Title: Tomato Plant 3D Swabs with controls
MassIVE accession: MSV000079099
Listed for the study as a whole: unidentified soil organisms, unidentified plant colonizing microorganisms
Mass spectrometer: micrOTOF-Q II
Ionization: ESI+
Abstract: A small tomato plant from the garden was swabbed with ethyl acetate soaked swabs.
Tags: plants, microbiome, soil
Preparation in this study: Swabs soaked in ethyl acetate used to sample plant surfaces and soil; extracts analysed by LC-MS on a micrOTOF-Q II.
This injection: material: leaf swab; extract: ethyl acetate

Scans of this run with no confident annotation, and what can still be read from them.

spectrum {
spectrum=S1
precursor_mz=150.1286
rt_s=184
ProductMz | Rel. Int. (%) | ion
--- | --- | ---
122.101 | 2 | 
134.096 | 10 | C9H12N+
135.104 | 56 | 
136.108 | 14 | 
150.129 | 100 | precursor
}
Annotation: Best ion formula, uncertain: C10H16N+. (p = 0.90)

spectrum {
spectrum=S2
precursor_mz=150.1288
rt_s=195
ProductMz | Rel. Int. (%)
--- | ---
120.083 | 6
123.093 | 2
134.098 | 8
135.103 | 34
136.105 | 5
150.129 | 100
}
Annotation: Best ion formula, uncertain: C10H16N+.

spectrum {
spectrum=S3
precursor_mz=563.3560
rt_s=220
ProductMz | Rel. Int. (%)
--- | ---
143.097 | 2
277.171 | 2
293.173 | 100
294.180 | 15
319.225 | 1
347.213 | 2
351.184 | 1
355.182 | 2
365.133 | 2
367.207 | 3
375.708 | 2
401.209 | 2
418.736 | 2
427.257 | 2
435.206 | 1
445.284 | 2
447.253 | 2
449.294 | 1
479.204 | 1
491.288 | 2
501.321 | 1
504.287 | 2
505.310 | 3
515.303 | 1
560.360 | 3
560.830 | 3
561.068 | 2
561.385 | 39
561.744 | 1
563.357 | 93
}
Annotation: Best ion formula, uncertain: C30H52NaO8+. (p = 0.54)

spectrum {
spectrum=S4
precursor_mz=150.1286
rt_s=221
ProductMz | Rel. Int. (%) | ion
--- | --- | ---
120.080 | 3 | C8H10N+
134.097 | 14 | C9H12N+
135.105 | 54 | 
136.108 | 10 | 
150.129 | 100 | precursor
}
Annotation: Best ion formula, uncertain: C10H16N+. (p = 0.90)

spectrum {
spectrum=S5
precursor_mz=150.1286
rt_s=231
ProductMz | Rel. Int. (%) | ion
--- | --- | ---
120.078 | 3 | 
122.092 | 2 | 
134.097 | 8 | C9H12N+
135.105 | 62 | 
136.108 | 8 | 
150.130 | 100 | precursor
}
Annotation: Best ion formula, uncertain: C10H16N+. (p = 0.90)

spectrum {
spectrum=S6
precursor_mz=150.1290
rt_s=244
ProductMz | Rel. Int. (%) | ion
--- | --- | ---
120.081 | 2 | 
134.096 | 12 | C9H12N+
135.104 | 63 | 
136.107 | 4 | 
150.128 | 100 | precursor
}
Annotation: Best ion formula, uncertain: C10H16N+. (p = 0.90)

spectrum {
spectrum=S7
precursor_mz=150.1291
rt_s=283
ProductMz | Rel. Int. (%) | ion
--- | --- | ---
120.085 | 1 | 
122.098 | 1 | 
134.097 | 8 | C9H12N+
135.104 | 43 | 
136.107 | 8 | 
150.128 | 100 | precursor
}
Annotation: Best ion formula, uncertain: C10H16N+. This scan alone may not settle the call. (p = 0.63)

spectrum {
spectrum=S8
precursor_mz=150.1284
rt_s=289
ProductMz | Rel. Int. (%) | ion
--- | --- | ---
120.082 | 2 | C8H10N+
134.095 | 8 | 
135.104 | 47 | 
136.106 | 8 | 
148.110 | 1 | 
150.128 | 100 | precursor
}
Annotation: Best ion formula, uncertain: C10H16N+. (p = 0.90)

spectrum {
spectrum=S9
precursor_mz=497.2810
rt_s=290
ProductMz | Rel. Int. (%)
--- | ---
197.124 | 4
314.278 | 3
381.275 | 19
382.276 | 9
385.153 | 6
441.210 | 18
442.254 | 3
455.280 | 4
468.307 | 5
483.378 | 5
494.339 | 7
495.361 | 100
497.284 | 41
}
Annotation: Composition C28H43NaO4P+; not identified further. This ion alone may not settle the call. Some main peaks are unassigned, so the spectrum may be mixed.

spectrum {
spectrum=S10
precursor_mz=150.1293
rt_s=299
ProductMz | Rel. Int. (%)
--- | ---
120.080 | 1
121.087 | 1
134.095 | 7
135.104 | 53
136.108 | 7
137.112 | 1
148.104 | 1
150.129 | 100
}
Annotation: Best ion formula, uncertain: C10H16N+. (p = 0.90)

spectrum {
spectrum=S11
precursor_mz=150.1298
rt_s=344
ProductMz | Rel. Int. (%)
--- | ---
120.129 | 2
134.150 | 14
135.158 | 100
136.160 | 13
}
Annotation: Best ion formula, uncertain: C10H16N+. This scan alone may not settle the call.

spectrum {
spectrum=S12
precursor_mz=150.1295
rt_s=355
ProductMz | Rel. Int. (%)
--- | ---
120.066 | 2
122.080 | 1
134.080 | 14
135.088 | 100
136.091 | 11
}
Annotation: Best ion formula, uncertain: C10H16N+. This scan alone may not settle the call.

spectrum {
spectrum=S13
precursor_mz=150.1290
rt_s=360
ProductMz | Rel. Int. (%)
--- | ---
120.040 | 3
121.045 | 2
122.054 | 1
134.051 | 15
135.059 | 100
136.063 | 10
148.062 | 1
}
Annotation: Best ion formula, uncertain: C10H16N+. This scan alone may not settle the call.

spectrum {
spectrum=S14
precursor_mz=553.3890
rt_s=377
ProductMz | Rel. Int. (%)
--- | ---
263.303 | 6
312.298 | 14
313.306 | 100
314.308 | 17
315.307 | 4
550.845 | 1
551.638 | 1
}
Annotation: Best ion formula, uncertain: C30H58NaO5S+. This scan alone may not settle the call.

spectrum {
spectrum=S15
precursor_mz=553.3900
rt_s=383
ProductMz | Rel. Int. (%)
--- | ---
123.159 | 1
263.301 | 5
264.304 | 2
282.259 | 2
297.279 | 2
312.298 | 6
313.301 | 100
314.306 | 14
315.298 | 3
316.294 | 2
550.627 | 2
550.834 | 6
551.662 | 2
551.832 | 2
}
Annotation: Best ion formula, uncertain: C30H58NaO5S+. This scan alone may not settle the call.

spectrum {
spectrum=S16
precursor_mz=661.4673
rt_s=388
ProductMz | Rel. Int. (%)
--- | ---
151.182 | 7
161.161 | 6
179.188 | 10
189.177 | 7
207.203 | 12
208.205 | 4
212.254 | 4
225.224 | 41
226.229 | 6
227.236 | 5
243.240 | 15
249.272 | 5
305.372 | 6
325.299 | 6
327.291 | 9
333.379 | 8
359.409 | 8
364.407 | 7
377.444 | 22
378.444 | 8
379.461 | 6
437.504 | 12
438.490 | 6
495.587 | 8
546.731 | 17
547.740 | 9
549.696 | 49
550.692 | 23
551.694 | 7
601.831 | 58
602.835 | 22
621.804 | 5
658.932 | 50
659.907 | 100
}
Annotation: Best ion formula, uncertain: C37H66NaO8+. This scan alone may not settle the call.
